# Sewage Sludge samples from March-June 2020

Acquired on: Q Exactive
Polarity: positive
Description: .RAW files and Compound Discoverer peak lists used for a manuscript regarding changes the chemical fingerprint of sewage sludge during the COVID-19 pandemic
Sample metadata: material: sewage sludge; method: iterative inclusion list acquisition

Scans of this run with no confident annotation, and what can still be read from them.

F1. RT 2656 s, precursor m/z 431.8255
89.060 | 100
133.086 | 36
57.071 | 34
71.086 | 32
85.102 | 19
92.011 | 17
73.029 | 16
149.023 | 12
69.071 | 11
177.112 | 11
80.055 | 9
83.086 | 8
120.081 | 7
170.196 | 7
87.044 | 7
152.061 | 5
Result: Small ions: 149.023 C8H5O3+, 133.086 C6H13O3+, 120.081 C8H10N+, 89.060 C4H9O2+, 87.044 C4H7O2+, 85.102 C6H13+, 83.086 C6H11+, 73.029 C3H5O2+, 71.086 C5H11+. Possible markers: 133.086 (polyethylene glycol unit), 89.060 (polyethylene glycol unit). No formula scored well. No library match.

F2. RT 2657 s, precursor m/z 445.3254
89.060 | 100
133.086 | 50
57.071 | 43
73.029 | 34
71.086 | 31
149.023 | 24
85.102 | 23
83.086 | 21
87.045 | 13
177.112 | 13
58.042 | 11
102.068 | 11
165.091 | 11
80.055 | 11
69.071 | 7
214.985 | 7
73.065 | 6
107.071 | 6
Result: Small ions: 133.086 C6H13O3+, 107.071 C4H11O3+, 89.060 C4H9O2+, 87.045 C4H7O2+, 85.102 C6H13+, 73.065 C4H9O+. Possible markers: 133.086 (polyethylene glycol unit), 89.060 (polyethylene glycol unit). No formula scored well. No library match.

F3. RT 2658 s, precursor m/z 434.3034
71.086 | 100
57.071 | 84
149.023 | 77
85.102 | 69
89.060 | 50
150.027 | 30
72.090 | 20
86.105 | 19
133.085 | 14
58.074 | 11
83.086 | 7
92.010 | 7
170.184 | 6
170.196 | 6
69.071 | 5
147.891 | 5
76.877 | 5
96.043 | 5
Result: Small ions: 149.023 C8H5O3+, 89.060 C4H9O2+, 85.102 C6H13+, 83.086 C6H11+. Possible markers: 149.023 (phthalate), 89.060 (polyethylene glycol unit). No formula scored well. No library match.
